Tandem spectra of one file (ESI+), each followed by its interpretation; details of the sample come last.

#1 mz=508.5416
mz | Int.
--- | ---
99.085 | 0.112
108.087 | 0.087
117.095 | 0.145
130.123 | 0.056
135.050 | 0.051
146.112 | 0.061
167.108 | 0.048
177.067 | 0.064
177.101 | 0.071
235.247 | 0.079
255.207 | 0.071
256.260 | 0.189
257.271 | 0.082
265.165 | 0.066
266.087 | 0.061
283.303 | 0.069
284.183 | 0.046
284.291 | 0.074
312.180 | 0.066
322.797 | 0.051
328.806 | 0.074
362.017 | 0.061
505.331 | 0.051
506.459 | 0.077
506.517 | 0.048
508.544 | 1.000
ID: Ion formula probably C34H70NO+. A better scan would help confirm this. Retention time: 8.6 min.

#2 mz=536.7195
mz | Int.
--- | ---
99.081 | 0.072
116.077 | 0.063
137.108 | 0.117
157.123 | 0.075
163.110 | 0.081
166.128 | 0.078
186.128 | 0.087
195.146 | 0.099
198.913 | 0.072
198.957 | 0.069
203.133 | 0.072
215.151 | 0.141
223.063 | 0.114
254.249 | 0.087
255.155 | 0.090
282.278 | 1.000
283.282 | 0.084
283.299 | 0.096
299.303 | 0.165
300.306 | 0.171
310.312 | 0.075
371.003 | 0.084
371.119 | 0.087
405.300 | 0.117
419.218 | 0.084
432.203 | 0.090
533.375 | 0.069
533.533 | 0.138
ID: Fragments with one fitting formula: 157.123 C9H17O2+, 137.108 C8H13N2+, 99.081 C6H11O+. Retention time: 8.8 min.

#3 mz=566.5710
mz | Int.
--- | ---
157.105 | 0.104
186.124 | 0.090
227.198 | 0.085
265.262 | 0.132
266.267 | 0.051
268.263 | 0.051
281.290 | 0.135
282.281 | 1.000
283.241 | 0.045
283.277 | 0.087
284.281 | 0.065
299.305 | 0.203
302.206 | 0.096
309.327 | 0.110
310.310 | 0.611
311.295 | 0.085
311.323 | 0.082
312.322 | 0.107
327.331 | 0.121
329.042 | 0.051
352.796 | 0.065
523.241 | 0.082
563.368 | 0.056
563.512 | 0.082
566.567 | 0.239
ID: The ion is C36H73N2O2+. The selected precursor is its M+1 isotope peak. Retention time: 8.9 min.

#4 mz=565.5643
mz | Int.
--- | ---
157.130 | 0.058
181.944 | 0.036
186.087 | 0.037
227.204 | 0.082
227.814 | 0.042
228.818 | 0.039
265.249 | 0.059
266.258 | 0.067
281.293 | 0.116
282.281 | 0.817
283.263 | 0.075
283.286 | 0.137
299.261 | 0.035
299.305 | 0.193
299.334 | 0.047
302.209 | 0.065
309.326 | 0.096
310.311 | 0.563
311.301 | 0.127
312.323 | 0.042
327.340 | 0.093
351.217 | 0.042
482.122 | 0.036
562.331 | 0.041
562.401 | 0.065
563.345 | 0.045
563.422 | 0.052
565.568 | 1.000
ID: Ion formula probably C36H73N2O2+. Retention time: 8.9 min.

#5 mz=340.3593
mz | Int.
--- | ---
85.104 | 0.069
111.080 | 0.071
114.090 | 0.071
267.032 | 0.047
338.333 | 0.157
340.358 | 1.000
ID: Ion formula probably C22H46NO+. A better scan would help confirm this. Retention time: 8.9 min.

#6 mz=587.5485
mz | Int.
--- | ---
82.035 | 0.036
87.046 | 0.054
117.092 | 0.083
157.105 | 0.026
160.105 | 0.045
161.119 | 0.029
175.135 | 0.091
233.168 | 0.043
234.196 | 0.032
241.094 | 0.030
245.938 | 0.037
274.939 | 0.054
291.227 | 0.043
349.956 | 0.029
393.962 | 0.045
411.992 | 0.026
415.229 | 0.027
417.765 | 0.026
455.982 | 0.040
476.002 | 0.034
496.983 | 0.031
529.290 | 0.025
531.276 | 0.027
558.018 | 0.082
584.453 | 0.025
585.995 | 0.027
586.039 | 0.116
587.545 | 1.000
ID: Ion formula probably C36H72N2NaO2+. This ion alone may not settle the call. Retention time: 9.1 min.

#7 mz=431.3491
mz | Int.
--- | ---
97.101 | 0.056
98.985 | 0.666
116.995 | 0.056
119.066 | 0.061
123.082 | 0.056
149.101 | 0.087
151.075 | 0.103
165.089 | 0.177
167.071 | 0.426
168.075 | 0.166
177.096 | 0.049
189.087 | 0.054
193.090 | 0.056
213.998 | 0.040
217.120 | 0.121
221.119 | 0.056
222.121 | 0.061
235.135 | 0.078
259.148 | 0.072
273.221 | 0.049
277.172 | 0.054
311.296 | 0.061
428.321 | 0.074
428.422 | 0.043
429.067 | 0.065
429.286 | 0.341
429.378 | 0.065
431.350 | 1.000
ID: Ion formula probably C28H47O3+. A better scan would help confirm this. Retention time: 9.2 min.

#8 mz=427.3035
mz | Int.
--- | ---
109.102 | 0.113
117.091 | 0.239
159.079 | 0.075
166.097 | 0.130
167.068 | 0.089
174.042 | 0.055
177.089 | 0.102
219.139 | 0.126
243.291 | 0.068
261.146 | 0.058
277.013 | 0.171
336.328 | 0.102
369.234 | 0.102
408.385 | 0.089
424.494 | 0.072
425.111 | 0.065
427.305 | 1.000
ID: Ion formula probably C22H44NaO6+. A better scan would help confirm this. Retention time: 9.2 min.

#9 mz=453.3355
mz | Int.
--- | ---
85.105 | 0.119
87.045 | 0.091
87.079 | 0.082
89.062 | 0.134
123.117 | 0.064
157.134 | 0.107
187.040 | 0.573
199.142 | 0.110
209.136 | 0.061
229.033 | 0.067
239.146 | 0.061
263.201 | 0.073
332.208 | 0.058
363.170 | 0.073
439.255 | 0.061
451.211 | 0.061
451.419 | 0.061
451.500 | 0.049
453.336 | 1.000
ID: The ion is C30H45O3+. A better scan would help confirm this. Retention time: 9.2 min.

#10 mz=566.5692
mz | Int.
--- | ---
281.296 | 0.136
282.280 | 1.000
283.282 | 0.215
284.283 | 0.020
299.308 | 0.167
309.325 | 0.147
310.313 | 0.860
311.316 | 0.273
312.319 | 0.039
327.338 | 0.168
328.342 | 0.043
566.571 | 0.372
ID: The ion is C36H73N2O2+. The selected precursor is its M+1 isotope peak. Retention time: 9.2 min.

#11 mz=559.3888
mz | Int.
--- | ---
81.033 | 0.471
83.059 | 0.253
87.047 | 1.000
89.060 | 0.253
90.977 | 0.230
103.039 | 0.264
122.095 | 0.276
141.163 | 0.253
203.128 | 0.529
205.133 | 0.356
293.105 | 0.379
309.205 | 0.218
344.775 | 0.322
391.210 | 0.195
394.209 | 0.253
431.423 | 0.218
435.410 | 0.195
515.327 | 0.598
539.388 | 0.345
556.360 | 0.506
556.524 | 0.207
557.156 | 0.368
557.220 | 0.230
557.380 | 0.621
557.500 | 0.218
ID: Fragments with one fitting formula: 141.163 C10H21+, 103.039 C4H7O3+, 89.060 C4H9O2+. Commonly read as 89.060 (polyethylene glycol unit), though other structures fit. Retention time: 9.4 min.

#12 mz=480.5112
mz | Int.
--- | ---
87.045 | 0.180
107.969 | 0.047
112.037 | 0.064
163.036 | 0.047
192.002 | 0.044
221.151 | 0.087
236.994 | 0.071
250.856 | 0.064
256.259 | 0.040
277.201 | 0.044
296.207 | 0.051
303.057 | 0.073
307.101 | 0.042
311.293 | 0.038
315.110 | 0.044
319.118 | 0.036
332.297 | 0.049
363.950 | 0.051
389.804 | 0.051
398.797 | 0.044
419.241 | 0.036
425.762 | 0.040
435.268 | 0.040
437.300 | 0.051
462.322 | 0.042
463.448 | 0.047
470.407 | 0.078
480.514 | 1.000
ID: Ion formula probably C32H66NO+. A better scan would help confirm this. Retention time: 9.4 min.

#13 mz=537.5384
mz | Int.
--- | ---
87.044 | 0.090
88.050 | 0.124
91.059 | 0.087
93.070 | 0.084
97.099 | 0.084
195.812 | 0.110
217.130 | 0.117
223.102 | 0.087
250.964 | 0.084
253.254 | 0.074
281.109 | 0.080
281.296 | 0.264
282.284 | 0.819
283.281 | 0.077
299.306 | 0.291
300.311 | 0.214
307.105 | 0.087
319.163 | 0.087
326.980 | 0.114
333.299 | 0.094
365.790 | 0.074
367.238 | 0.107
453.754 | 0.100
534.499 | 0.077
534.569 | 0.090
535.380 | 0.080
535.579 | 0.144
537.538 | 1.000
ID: Ion formula probably C34H69N2O2+. A better scan would help confirm this. Retention time: 9.4 min.

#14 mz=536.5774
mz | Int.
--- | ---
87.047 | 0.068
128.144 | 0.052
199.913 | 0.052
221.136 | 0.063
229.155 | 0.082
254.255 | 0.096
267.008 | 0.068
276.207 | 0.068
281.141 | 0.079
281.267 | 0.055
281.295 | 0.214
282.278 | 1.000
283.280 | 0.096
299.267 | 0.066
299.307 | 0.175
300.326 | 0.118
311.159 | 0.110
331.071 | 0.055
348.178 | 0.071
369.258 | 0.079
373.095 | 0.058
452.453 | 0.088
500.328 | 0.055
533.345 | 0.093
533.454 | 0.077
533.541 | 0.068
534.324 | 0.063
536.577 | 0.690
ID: Ion formula probably C36H74NO+. Retention time: 9.5 min.
Fragment ions: m/z 128.144 C8H18N+; m/z 282.278 C18H36NO+; m/z 300.326 C19H42NO+; m/z 536.577 precursor

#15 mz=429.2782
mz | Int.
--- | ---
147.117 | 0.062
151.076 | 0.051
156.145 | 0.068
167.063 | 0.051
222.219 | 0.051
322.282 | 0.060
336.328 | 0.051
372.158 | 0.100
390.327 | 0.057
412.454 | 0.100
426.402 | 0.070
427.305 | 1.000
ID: Fragments with one fitting formula: 151.076 C9H11O2+, 147.117 C11H15+. Retention time: 9.6 min.

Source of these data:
Mass spectrometer: maXis
Study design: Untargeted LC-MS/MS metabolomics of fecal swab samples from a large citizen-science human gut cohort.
Sample metadata: run type: blank
Data set: AmericanGut3K dataset
MassIVE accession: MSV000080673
